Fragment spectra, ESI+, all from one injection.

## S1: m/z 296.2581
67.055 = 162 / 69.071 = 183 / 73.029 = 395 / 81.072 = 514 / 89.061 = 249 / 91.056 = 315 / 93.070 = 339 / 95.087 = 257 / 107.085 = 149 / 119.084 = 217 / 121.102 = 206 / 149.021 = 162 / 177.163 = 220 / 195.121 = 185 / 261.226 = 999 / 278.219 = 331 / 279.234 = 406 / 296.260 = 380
Tentative composition C18H34NO2+. Some main peaks are unassigned, so the spectrum may be mixed. Retention time: 367 s.

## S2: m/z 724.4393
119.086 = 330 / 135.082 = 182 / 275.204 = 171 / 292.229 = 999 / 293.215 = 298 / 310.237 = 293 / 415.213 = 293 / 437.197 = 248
Low-mass fragments fit 135.082 C9H11O+, 119.086 C9H11+. Retention time: 363 s.

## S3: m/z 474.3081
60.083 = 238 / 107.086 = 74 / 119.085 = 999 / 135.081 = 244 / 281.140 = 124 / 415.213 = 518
Low-mass fragments fit 119.085 C9H11+, 107.086 C8H11+. Retention time: 365 s.

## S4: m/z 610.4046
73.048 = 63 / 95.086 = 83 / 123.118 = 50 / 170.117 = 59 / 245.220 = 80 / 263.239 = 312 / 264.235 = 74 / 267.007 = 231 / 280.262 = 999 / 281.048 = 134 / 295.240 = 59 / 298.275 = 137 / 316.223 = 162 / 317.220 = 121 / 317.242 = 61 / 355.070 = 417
Low-mass fragments fit 123.118 C9H15+, 95.086 C7H11+. Retention time: 401 s.

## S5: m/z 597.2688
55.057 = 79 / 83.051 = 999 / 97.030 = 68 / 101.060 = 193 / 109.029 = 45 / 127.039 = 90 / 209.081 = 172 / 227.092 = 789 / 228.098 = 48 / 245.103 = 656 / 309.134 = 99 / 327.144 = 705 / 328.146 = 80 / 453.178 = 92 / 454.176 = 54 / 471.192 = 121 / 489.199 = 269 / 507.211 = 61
Low-mass fragments fit 97.030 C5H5O2+, 83.051 C5H7O+. Retention time: 390 s.

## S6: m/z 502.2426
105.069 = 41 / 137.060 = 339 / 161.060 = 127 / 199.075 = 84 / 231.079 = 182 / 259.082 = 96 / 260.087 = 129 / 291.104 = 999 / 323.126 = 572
Candidate ion formulas, none certain: C25H37NNaO8+ (97% of fragment height). Retention time: 371 s.

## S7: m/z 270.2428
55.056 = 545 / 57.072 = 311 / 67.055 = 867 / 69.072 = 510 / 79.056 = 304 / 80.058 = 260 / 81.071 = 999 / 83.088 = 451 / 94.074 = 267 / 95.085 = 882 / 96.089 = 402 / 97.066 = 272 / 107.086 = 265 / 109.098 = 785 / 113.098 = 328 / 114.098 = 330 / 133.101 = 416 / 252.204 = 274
Composition C16H32NO2+; not identified further. Some main peaks are unassigned, so the spectrum may be mixed. Retention time: 406 s.

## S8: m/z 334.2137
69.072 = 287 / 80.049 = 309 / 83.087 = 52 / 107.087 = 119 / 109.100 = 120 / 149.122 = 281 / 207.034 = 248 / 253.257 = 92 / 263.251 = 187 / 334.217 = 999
Tentative composition C18H33KNO2+. This ion alone may not settle the call. Retention time: 414 s.

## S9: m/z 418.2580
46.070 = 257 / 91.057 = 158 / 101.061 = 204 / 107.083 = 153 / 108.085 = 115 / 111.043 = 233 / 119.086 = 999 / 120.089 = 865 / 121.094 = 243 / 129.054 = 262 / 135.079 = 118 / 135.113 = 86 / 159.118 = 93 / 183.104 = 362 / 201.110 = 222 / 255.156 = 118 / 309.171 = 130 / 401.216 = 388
Low-mass fragments fit 159.118 C12H15+, 119.086 C9H11+, 101.061 C5H9O2+. Retention time: 365 s.

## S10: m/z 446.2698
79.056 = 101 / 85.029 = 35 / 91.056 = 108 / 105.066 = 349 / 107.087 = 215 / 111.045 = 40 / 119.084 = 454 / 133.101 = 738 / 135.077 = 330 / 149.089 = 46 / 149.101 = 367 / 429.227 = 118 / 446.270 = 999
Low-mass fragments fit 107.087 C8H11+, 79.056 C6H7+. Retention time: 391 s.

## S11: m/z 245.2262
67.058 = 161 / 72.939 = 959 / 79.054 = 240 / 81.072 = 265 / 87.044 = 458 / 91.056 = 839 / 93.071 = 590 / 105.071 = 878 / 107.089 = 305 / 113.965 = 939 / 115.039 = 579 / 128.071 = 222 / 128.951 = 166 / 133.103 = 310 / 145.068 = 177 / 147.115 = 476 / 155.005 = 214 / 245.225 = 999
Tentative composition C18H29+. Some main peaks are unassigned, so the spectrum may be mixed. Retention time: 407 s.

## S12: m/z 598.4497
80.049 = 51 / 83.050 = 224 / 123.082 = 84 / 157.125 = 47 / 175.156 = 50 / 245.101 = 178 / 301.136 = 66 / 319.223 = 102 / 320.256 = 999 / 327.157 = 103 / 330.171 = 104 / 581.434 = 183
Low-mass fragments fit 83.050 C5H7O+, 80.049 C5H6N+. Retention time: 399 s.

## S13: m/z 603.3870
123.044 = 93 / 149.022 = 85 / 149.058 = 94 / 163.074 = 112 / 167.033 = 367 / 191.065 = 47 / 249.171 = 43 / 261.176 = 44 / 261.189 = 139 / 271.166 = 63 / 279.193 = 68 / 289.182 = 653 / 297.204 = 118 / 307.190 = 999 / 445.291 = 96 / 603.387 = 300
Tentative composition C35H55O8+. This ion alone may not settle the call. Retention time: 387 s.
Peak formulas, by exact mass: 123.044 = C7H7O2+; 167.033 = C8H7O4+; 249.171 = C12H25O5+; 289.182 = C18H25O3+; 307.190 = C18H27O4+; 603.387 = C35H55O8+ precursor

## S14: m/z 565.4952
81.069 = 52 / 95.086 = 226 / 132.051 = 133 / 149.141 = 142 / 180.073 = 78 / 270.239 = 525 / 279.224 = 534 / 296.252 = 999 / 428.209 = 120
Low-mass fragments fit 149.141 C5H17N4O+, 95.086 C7H11+. Retention time: 401 s.

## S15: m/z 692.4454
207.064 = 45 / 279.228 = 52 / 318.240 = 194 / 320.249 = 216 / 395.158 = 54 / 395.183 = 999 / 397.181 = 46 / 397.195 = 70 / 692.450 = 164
Candidate ion formulas, none certain: C35H63N3NaO9+ (100% of fragment height). Retention time: 402 s.

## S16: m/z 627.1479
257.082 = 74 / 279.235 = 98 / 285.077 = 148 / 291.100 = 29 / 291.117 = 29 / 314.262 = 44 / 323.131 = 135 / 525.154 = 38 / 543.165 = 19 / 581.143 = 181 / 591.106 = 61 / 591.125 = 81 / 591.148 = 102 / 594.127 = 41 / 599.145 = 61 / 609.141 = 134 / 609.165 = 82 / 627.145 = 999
Tentative composition C32H28NaO12+. Retention time: 367 s.
Peak formulas, by exact mass: 257.082 = C15H13O4+; 285.077 = C16H13O5+; 581.143 = C31H26NaO10+ (CH2O2 lost); 609.141 = C32H26NaO11+ (H2O lost); 627.145 = C32H28NaO12+ precursor

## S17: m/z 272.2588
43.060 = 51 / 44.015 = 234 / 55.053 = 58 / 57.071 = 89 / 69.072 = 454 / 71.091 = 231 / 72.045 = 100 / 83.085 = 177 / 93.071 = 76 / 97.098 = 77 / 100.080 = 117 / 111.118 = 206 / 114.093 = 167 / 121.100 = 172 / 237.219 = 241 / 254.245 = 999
Composition C16H34NO2+; not identified further. Retention time: 373 s.

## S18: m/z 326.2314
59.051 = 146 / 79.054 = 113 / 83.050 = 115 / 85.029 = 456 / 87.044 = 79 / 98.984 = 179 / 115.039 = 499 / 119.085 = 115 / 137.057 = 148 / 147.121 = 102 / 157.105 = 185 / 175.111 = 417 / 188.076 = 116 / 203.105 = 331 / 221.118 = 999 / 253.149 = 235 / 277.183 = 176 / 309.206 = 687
Tentative composition C18H32NO4+. A better scan would help confirm this. Some main peaks are unassigned, so the spectrum may be mixed. Retention time: 389 s.

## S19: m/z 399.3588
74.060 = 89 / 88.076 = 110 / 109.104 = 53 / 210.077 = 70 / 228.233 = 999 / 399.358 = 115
Composition C23H47N2O3+; not identified further. A better scan would help confirm this. Retention time: 370 s.
Peak formulas, by exact mass: 74.060 = C3H8NO+; 88.076 = C4H10NO+; 228.233 = C14H30NO+ (C9H17NO2 lost); 399.358 = C23H47N2O3+ precursor

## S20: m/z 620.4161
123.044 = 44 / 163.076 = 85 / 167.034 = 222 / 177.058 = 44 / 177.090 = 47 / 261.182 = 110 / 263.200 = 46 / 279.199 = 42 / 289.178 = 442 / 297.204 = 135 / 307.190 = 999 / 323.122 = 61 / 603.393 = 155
Tentative composition C35H58NO8+. Retention time: 386 s.
Peak formulas, by exact mass: 123.044 = C7H7O2+; 163.076 = C10H11O2+; 167.034 = C8H7O4+; 263.200 = C17H27O2+; 307.190 = C18H27O4+; 603.393 = C35H55O8+ (NH3 lost)

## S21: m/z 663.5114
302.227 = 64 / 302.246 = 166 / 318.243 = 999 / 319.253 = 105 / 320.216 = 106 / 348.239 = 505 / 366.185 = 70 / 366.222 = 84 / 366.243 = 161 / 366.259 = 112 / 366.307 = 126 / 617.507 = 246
Candidate ion formulas, none certain: C42H67N2O4+ (93% of fragment height). Precursor loses CH2O2 to 617.507. Retention time: 409 s.

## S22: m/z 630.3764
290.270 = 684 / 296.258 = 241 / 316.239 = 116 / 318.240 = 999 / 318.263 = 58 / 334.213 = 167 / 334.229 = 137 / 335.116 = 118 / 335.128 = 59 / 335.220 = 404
Candidate ion formulas, none certain: C32H57NO9P+ (98% of fragment height). Retention time: 415 s.

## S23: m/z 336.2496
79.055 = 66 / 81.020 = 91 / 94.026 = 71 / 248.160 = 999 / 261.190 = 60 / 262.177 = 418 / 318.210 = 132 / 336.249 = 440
Candidate ion formulas, none certain: C15H34N3O5+ (77% of fragment height). Low-mass fragments fit 79.055 C6H7+. Retention time: 414 s.

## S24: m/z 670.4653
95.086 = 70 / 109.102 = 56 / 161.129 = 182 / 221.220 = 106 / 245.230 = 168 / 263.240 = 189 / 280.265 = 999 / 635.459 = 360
Low-mass fragments fit 109.102 C8H13+, 95.086 C7H11+. Retention time: 399 s.

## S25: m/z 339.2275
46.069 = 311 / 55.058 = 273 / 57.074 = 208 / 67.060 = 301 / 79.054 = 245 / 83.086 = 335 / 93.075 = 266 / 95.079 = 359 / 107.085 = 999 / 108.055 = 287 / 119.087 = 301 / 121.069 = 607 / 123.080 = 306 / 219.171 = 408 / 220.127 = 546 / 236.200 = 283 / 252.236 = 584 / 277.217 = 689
Low-mass fragments fit 119.087 C9H11+, 83.086 C6H11+, 79.054 C6H7+. Retention time: 373 s.

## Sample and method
Source given for the study: unidentified soil organisms
Acquired on: TripleTOF 5600
Study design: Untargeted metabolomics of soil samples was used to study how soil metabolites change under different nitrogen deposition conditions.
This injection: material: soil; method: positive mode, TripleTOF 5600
Study: Nitrogen deposition soil samples
Accession: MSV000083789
